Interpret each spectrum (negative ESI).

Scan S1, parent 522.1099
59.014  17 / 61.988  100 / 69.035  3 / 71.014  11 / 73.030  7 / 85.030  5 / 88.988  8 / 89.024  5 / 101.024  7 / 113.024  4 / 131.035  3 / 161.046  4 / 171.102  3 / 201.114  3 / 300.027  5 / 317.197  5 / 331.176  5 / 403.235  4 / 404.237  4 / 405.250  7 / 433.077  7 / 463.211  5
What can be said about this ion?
Small ions: 101.024 C4H5O3-, 73.030 C3H5O2-, 71.014 C3H3O2-, 59.014 C2H3O2-. Energy setting: 27.5.

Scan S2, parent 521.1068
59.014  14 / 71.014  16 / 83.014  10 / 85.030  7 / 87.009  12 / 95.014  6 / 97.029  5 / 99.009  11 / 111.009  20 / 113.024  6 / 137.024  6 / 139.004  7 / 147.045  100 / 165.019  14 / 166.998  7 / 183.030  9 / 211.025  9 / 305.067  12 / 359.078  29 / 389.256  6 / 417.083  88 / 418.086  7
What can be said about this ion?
Best ion formula, uncertain: C21H26ClO13-. Energy setting: 27.5.
Fragment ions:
  59.014 C2H3O2-
  71.014 C3H3O2-
  83.014 C4H3O2-
  85.030 C4H5O2-
  87.009 C3H3O3-
  95.014 C5H3O2-
  97.029 C5H5O2-
  99.009 C4H3O3-
  111.009 C5H3O3-
  113.024 C5H5O3-
  137.024 C7H5O3-
  147.045 C9H7O2-
  165.019 C8H5O4-
  183.030 C8H7O5-
  211.025 C9H7O6-
  305.067 C15H13O7-
  359.078 C18H15O8-

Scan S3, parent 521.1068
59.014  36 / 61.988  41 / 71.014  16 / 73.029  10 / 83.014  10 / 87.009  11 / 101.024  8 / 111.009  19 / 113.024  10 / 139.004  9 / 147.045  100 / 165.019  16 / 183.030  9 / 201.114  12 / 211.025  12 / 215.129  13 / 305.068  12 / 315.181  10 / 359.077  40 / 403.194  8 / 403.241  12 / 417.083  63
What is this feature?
Best ion formula, uncertain: C21H26ClO13-. Energy setting: 27.5.
Fragment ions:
  59.014 C2H3O2-
  71.014 C3H3O2-
  73.029 C3H5O2-
  83.014 C4H3O2-
  87.009 C3H3O3-
  101.024 C4H5O3-
  111.009 C5H3O3-
  113.024 C5H5O3-
  147.045 C9H7O2-
  165.019 C8H5O4-
  183.030 C8H7O5-
  201.114 C10H17O4-
  211.025 C9H7O6-
  215.129 C11H19O4-
  305.068 C15H13O7-

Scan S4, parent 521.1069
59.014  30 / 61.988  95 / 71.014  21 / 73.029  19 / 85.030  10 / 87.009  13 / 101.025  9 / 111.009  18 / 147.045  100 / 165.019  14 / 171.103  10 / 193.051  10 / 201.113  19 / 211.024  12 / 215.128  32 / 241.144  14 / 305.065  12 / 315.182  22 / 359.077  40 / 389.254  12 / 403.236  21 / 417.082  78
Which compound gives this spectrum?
Best ion formula, uncertain: C21H26ClO13-. Energy setting: 27.5.
Fragment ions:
  59.014 C2H3O2-
  71.014 C3H3O2-
  73.029 C3H5O2-
  85.030 C4H5O2-
  87.009 C3H3O3-
  101.025 C4H5O3-
  111.009 C5H3O3-
  147.045 C9H7O2-
  165.019 C8H5O4-
  171.103 C9H15O3-
  193.051 C10H9O4-
  201.113 C10H17O4-
  305.065 C9H18ClO9-
  359.077 C12H20ClO10-
  417.082 C14H22ClO12-

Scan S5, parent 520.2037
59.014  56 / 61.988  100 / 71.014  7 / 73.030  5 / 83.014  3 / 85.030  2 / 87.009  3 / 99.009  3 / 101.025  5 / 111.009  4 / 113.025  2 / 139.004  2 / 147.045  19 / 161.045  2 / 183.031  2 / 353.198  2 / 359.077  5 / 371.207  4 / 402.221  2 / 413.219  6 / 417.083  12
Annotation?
Small ions: 101.025 C4H5O3-, 71.014 C3H3O2-, 59.014 C2H3O2-. Energy setting: 27.5.

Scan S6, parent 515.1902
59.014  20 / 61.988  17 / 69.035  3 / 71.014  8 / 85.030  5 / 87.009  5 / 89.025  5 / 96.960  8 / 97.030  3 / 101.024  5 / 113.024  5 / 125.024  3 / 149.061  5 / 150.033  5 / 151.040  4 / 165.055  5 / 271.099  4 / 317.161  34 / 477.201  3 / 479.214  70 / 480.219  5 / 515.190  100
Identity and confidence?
Losses from the precursor: HCl to 479.214. Small ions: 113.024 C5H5O3-, 101.024 C4H5O3-, 89.025 C3H5O3-, 87.009 C3H3O3-, 85.030 C4H5O2-, 71.014 C3H3O2-, 59.014 C2H3O2-. Energy setting: 27.5.

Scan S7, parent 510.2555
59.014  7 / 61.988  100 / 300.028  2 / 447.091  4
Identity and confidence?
Small ions: 59.014 C2H3O2-. Tentative formulas, best first: C22H40NO12- 0.89. Energy setting: 27.5.

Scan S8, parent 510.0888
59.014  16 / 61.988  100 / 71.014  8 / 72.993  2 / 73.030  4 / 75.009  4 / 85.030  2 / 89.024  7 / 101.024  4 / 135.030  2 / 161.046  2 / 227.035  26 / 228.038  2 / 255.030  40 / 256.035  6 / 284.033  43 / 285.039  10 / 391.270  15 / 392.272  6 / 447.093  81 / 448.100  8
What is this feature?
Small ions: 89.024 C3H5O3-, 71.014 C3H3O2-, 59.014 C2H3O2-. Energy setting: 27.5.

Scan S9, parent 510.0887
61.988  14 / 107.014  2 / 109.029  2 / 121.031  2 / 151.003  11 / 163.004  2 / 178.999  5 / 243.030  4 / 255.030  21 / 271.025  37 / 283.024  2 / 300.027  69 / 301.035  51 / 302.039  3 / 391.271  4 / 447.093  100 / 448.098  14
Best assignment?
Best ion formula, uncertain: C21H20NO14-. Energy setting: 27.5.

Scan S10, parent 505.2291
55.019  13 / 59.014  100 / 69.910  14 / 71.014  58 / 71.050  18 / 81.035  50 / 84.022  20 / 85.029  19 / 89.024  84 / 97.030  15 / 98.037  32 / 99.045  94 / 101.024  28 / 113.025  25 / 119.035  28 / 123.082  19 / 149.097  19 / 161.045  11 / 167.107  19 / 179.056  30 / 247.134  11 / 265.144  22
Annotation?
Best ion formula, uncertain: C23H37O12-. Energy setting: 27.5.
Fragment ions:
  55.019 C3H3O-
  59.014 C2H3O2-
  71.014 C3H3O2-
  71.050 C4H7O-
  81.035 C5H5O-
  85.029 C4H5O2-
  89.024 C3H5O3-
  97.030 C5H5O2-
  99.045 C5H7O2-
  101.024 C4H5O3-
  113.025 C5H5O3-
  119.035 C4H7O4-
  123.082 C8H11O-
  149.097 C10H13O-
  161.045 C6H9O5-
  167.107 C10H15O2-
  179.056 C6H11O6-
  247.134 C15H19O3-

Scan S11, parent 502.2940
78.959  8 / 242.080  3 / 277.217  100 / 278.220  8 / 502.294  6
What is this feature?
C25H45NO7P-; most likely C25H46NO7P as [M-H]-. No structure assigned. Energy setting: 27.5.

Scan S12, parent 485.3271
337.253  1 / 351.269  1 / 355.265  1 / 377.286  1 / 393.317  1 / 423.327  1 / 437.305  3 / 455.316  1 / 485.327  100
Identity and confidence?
The ion is C30H45O5-. Energy setting: 27.5.

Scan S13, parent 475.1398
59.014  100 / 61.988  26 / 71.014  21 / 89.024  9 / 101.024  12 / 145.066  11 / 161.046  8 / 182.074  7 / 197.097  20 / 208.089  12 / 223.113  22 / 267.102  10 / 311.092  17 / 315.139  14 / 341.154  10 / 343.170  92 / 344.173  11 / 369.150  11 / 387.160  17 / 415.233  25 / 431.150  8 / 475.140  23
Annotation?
Tentative formulas, best first: C19H27N2O10S- 0.62. If C19H27N2O10S-: fragment formulas: 431.150 C18H27N2O8S-, 387.160 C17H27N2O6S-, 369.150 C17H25N2O5S-, 343.170 C16H27N2O4S-, 341.154 C16H25N2O4S-, 315.139 C14H23N2O4S-, 267.102 C9H19N2O5S-, 161.046 C6H9O5-, 145.066 C10H9O-, 101.024 C4H5O3-, 89.024 C3H5O3-, 71.014 C3H3O2-, 59.014 C2H3O2-. Energy setting: 27.5.

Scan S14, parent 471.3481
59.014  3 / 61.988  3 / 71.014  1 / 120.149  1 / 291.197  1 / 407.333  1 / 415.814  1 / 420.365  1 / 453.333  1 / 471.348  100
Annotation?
The ion is C30H47O4-. Energy setting: 27.5.

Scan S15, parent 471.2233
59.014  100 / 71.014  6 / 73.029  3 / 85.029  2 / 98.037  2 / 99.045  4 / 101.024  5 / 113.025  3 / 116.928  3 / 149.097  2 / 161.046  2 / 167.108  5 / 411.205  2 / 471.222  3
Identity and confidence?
Tentative formulas, best first: C23H35O10- 0.89. If right, neutral C23H36O10, [M-H]-. If C23H35O10-: fragments: 167.108 C10H15O2-, 101.024 C4H5O3-, 99.045 C5H7O2-, 71.014 C3H3O2-, 59.014 C2H3O2-. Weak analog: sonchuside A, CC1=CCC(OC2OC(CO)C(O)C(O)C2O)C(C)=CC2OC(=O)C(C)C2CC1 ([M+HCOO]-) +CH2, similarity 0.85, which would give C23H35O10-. Energy setting: 27.5.

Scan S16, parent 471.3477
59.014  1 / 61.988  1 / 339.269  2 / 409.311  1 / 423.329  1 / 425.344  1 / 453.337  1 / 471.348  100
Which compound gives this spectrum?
The ion is C30H47O4-. Energy setting: 27.5.
Fragment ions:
  59.014 C2H3O2-
  409.311 C28H41O2- (C2H6O2 lost)
  423.329 C29H43O2- (CH4O2 lost)
  425.344 C29H45O2- (CH2O2 lost)
  471.348 C30H47O4- precursor

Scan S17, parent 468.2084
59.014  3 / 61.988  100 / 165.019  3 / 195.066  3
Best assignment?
Tentative formulas, best first: C19H34NO12- 0.88. Energy setting: 27.5.

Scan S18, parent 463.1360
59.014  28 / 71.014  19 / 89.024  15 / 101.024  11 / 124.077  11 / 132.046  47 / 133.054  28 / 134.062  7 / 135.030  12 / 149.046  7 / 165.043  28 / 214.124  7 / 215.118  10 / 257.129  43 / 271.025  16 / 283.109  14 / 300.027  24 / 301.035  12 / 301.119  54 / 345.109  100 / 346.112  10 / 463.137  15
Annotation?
Small ions: 124.077 C7H10NO-, 101.024 C4H5O3-, 89.024 C3H5O3-, 71.014 C3H3O2-, 59.014 C2H3O2-. Often a marker: 89.024 (lactate); isomers are possible. Energy setting: 27.5.

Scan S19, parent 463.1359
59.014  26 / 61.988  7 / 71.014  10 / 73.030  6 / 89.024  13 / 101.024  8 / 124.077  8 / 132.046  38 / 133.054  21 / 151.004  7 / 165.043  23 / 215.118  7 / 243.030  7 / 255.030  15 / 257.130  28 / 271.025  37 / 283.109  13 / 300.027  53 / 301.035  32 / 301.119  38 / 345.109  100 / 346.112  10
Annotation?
Small ions: 124.077 C7H10NO-, 101.024 C4H5O3-, 89.024 C3H5O3-, 73.030 C3H5O2-, 71.014 C3H3O2-, 59.014 C2H3O2-. Energy setting: 27.5.

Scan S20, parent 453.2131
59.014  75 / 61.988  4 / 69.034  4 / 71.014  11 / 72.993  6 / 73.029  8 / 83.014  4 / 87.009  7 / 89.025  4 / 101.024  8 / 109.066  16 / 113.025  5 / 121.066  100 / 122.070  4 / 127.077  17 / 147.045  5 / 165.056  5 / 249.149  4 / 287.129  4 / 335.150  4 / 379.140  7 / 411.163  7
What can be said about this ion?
Tentative formulas, best first: C23H33O9- 0.89. If right, neutral C23H34O9, [M-H]-. If C23H33O9-: fragments: 379.140 C19H23O8-, 287.129 C17H19O4-, 165.056 C9H9O3-, 147.045 C9H7O2-, 127.077 C7H11O2-, 121.066 C8H9O-, 113.025 C5H5O3-, 109.066 C7H9O-, 101.024 C4H5O3-, 89.025 C3H5O3-, 87.009 C3H3O3-, 73.029 C3H5O2-, 72.993 C2HO3-, 71.014 C3H3O2-, 69.034 C4H5O-, 59.014 C2H3O2-. Energy setting: 27.5.

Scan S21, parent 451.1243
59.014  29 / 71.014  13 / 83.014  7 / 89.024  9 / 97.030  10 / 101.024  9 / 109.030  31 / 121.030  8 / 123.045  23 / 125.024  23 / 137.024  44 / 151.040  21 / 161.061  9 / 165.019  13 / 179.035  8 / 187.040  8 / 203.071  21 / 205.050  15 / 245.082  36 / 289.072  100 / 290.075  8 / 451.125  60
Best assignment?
Tentatively Catechin 7-O-glucopyranoside, OCC1OC(Oc2cc(O)c3c(c2)OC(c2ccc(O)c(O)c2)C(O)C3)C(O)C(O)C1O or a related isomer (C21H24O11, [M-H]-). Energy setting: 27.5.
Fragment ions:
  59.014 C2H3O2-
  71.014 C3H3O2-
  83.014 C4H3O2-
  89.024 C3H5O3-
  97.030 C5H5O2-
  101.024 C4H5O3-
  109.030 C6H5O2-
  121.030 C7H5O2-
  123.045 C7H7O2-
  125.024 C6H5O3-
  137.024 C7H5O3-
  151.040 C8H7O3-
  161.061 C10H9O2-
  165.019 C8H5O4-
  179.035 C9H7O4-
  187.040 C11H7O3-
  203.071 C12H11O3-
  205.050 C11H9O4-
  289.072 C15H13O6-
  451.125 C21H23O11- precursor
Possible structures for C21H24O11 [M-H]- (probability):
  Catechin 7-O-glucopyranoside, OCC1OC(Oc2cc(O)c3c(c2)OC(c2ccc(O)c(O)c2)C(O)C3)C(O)C(O)C1O, p=38%
  Catechin-5-O-glucoside, OCC1OC(Oc2cc(O)cc3c2CC(O)C(c2ccc(O)c(O)c2)O3)C(O)C(O)C1O, p=14%
  something else, p=48%

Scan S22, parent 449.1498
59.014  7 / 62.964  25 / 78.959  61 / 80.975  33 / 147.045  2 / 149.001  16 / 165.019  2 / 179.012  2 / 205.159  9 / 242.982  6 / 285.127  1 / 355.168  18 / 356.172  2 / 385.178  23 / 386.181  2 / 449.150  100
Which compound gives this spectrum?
C19H31O8P2-; most likely C19H32O8P2 as [M-H]-. No structure assigned. Energy setting: 27.5.
Fragment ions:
  59.014 C2H3O2-
  78.959 O3P-
  80.975 H2O3P-
  147.045 C9H7O2-
  149.001 C4H6O4P-
  205.159 C14H21O-
  355.168 C18H28O5P- (CH3O3P lost)
  449.150 C19H31O8P2- precursor

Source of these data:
Organism listed for the study: Euonymus alatus
MS platform: Q Exactive
Data set: Reference metabolome of Euonymus alatus, several tissues, redundant spectra removed
